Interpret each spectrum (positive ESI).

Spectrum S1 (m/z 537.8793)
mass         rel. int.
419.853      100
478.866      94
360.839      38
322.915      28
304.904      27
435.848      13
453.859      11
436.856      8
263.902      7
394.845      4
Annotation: Likely inorganic or metal-containing ion. Estimated probability 0.80. Eluted at 640 s.

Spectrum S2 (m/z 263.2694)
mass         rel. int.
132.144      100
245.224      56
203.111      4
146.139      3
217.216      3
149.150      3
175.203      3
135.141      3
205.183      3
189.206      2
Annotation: Best ion formula, uncertain: C14H35N2O2+. A better scan would help confirm this. Some main peaks are unassigned, so the spectrum may be mixed. Eluted at 613 s.

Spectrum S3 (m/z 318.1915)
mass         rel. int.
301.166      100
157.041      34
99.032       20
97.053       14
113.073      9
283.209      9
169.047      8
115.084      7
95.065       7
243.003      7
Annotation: Best ion formula, uncertain: C15H28NO6+. A better scan would help confirm this. Eluted at 631 s.

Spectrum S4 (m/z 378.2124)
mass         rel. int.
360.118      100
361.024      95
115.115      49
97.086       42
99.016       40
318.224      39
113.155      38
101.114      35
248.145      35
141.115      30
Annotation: Formula: undetermined. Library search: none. Eluted at 664 s.

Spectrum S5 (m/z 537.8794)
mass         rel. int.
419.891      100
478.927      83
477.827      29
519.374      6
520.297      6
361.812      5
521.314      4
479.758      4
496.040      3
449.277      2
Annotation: Likely inorganic or metal-containing ion. Estimated probability 0.80. Eluted at 628 s.

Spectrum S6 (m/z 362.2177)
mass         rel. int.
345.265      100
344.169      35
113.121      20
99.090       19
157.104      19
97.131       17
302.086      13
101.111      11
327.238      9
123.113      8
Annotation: Ion formula C17H32NO7+; adduct and structure open. A better scan would help confirm this. Eluted at 654 s.

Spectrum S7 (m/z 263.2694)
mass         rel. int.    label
132.138      100          C7H18NO+ loss of C7H17NO
245.227      27
104.992      9
245.154      9
109.101      7            C8H13+ loss of C6H22N2O2
95.085       6            C7H11+ loss of C7H24N2O2
245.117      6
123.117      5            C9H15+ loss of C5H20N2O2
175.148      5
121.101      5            C9H13+ loss of C5H22N2O2
Annotation: Best ion formula, uncertain: C14H35N2O2+. Estimated probability 0.74. Eluted at 612 s.

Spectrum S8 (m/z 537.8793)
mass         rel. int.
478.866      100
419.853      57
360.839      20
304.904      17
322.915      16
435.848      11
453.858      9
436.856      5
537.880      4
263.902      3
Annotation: Likely inorganic or metal-containing ion. Estimated probability 0.80. Eluted at 664 s.

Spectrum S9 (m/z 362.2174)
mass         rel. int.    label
99.044       100          C5H7O2+
97.065       67           C6H9O+
113.060      56           C6H9O2+
319.832      45
101.060      42           C5H9O2+
115.075      39           C6H11O2+
131.071      30
320.838      29
123.080      27           C8H11O+
121.101      23           C9H13+
Annotation: Ion C17H32NO7+, likely [M+NH4]+ of C17H28O7; structure open. A better scan would help confirm this. Estimated probability 0.75. Eluted at 641 s.

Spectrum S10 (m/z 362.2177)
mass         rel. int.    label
99.044       100          C5H7O2+
97.065       77           C6H9O+
113.060      64           C6H9O2+
101.060      58           C5H9O2+
320.838      41
319.832      40
115.075      38           C6H11O2+
123.081      30           C8H11O+
157.086      29           C8H13O3+
132.139      19
Annotation: Ion C17H32NO7+, likely [M+NH4]+ of C17H28O7; structure open. Estimated probability 0.78. Eluted at 628 s.

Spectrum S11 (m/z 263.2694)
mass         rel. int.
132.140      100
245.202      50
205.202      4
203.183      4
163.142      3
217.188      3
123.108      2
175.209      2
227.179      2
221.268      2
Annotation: Best ion formula, uncertain: C14H35N2O2+. A better scan would help confirm this. Some main peaks are unassigned, so the spectrum may be mixed. Eluted at 625 s.

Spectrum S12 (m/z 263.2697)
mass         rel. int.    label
132.138      100          C7H18NO+ loss of C7H17NO
245.227      11
104.992      10
245.154      7
245.117      5
217.159      4
123.081      4
109.101      4
121.101      4
203.107      3
Annotation: Best ion formula, uncertain: C14H35N2O2+. Estimated probability 0.74. Eluted at 645 s.

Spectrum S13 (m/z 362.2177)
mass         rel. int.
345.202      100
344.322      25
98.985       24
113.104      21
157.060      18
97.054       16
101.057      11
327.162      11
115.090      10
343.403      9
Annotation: Best ion formula, uncertain: C17H32NO7+. A better scan would help confirm this. Some main peaks are unassigned, so the spectrum may be mixed. Eluted at 620 s.

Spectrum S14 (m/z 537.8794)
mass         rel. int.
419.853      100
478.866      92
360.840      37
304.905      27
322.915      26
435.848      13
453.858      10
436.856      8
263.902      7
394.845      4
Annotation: Likely inorganic or metal-containing ion. Estimated probability 0.80. Eluted at 627 s.

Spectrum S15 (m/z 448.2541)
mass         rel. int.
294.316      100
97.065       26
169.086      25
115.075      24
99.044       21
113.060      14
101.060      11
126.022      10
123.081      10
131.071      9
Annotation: Small ions: 169.086 C9H13O3+, 131.071 C6H11O3+, 123.081 C8H11O+, 115.075 C6H11O2+, 113.060 C6H9O2+, 101.060 C5H9O2+. Tentative formulas, best first: C22H42NO4S2+ 0.10. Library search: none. Eluted at 614 s.

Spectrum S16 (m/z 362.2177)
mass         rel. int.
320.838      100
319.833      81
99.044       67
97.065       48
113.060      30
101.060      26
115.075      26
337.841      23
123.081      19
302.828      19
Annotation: Ion formula C17H32NO7+; adduct and structure open. A better scan would help confirm this. Eluted at 619 s.

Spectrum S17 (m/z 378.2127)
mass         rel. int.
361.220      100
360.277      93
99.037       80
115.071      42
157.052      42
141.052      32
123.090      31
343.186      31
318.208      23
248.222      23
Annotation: Formula: undetermined. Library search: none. Eluted at 653 s.

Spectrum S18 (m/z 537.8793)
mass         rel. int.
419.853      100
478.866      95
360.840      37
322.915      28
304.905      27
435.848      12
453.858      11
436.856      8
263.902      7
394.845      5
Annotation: Likely inorganic or metal-containing ion. Estimated probability 0.80. Eluted at 615 s.

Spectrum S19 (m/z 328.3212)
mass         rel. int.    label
328.321      100          C20H42NO2+ (precursor)
311.295      96           C20H39O2+ loss of NH3
310.311      29           C20H40NO+ loss of H2O
95.085       11           C7H11+
109.101      7            C8H13+
267.269      6            C18H35O+ loss of C2H7NO
97.101       5            C7H13+
123.117      5            C9H15+
111.117      4            C8H15+
137.133      3
Annotation: Likely NAE 18:0, CCCCCCCCCCCCCCCCCC(=O)NCCO or a close isomer (C20H41NO2, [M+H]+). Estimated probability 0.70. Eluted at 655 s.
Possible structures for C20H41NO2 [M+H]+ (probability): NAE 18:0, CCCCCCCCCCCCCCCCCC(=O)NCCO (0.70) | none of these (0.30)

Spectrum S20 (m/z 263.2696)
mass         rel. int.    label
132.138      100          C7H18NO+ loss of C7H17NO
245.227      17
104.992      11
245.154      8
109.101      4
245.117      4
137.096      4
95.085       3
121.101      3
217.158      3
Annotation: Best ion formula, uncertain: C14H35N2O2+. Estimated probability 0.74. Eluted at 661 s.

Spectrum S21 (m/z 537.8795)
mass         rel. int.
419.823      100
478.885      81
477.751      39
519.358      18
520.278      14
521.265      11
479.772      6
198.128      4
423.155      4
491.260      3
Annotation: Likely inorganic or metal-containing ion. A better scan would help confirm this. Estimated probability 0.78. Eluted at 653 s.

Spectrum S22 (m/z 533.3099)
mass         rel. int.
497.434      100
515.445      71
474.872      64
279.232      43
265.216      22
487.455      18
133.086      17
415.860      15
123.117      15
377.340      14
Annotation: Small ions: 133.086 C6H13O3+, 123.117 C9H15+. Formula: undetermined. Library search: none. Eluted at 649 s.

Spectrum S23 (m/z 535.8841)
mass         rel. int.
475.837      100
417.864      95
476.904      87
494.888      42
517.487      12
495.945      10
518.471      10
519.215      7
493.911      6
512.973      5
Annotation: Likely inorganic or metal-containing ion. Estimated probability 0.65. Eluted at 616 s.

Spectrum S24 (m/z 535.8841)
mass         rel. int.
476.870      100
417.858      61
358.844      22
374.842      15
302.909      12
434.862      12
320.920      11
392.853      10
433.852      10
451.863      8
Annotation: Likely inorganic or metal-containing ion. Estimated probability 0.80. Eluted at 616 s.

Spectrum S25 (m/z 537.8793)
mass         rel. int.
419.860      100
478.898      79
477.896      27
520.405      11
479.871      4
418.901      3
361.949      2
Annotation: Likely inorganic or metal-containing ion. A better scan would help confirm this. Estimated probability 0.78. Eluted at 616 s.

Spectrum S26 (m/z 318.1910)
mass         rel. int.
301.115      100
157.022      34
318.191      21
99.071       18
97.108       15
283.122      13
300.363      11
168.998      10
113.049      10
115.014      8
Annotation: Ion formula C15H28NO6+; adduct and structure open. A better scan would help confirm this. Some main peaks are unassigned, so the spectrum may be mixed. Eluted at 644 s.

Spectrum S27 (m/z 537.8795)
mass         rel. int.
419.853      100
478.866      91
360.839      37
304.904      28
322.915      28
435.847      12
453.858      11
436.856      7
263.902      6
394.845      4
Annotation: Likely inorganic or metal-containing ion. Estimated probability 0.80. Eluted at 652 s.

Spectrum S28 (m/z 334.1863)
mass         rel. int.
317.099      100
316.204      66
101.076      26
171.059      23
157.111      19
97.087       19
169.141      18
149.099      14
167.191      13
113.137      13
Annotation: Ion formula C15H28NO7+; adduct and structure open. A better scan would help confirm this. Eluted at 619 s.

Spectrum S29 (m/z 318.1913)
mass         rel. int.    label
99.044       100          C5H7O2+
97.065       47           C6H9O+
157.086      43           C8H13O3+ loss of C7H15NO3
115.075      37           C6H11O2+
276.819      25
294.829      12
101.060      11           C5H9O2+
113.060      11           C6H9O2+
141.091      9            C8H13O2+ loss of C7H15NO4
123.081      9            C8H11O+ loss of C7H17NO5
Annotation: Ion C15H28NO6+, likely [M+NH4]+ of C15H24O6; structure open. Estimated probability 0.86. Eluted at 621 s.
Possible structures for C15H24O6 [M+NH4]+ (probability): CC=COC1C(C2COC(C)(C)O2)OC2OC(C)(C)OC21 (0.11) | none of these (0.89)

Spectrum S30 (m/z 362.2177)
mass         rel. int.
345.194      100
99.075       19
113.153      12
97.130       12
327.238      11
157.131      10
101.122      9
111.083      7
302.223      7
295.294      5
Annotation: Ion formula C17H32NO7+; adduct and structure open. A better scan would help confirm this. Eluted at 629 s.

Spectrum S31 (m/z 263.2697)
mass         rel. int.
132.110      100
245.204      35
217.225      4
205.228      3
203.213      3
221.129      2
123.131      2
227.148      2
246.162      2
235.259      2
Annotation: Best ion formula, uncertain: C14H35N2O2+. A better scan would help confirm this. Some main peaks are unassigned, so the spectrum may be mixed. Eluted at 646 s.

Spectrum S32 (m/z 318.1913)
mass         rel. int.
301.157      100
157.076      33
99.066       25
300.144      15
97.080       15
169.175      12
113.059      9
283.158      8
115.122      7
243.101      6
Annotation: Ion formula C15H28NO6+; adduct and structure open. A better scan would help confirm this. Some main peaks are unassigned, so the spectrum may be mixed. Eluted at 657 s.

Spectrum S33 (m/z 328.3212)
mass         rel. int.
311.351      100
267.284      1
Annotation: Ion formula C20H42NO2+; adduct and structure open. A better scan would help confirm this. Some main peaks are unassigned, so the spectrum may be mixed. Eluted at 656 s.

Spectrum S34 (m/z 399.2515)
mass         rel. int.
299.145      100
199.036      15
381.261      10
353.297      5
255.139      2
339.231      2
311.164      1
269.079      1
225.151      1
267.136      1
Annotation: Ion formula C18H40O7P+; adduct and structure open. A better scan would help confirm this. Some main peaks are unassigned, so the spectrum may be mixed. Eluted at 638 s.

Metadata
Species: Homo sapiens
Acquired on: LTQ Velos ETD
Sample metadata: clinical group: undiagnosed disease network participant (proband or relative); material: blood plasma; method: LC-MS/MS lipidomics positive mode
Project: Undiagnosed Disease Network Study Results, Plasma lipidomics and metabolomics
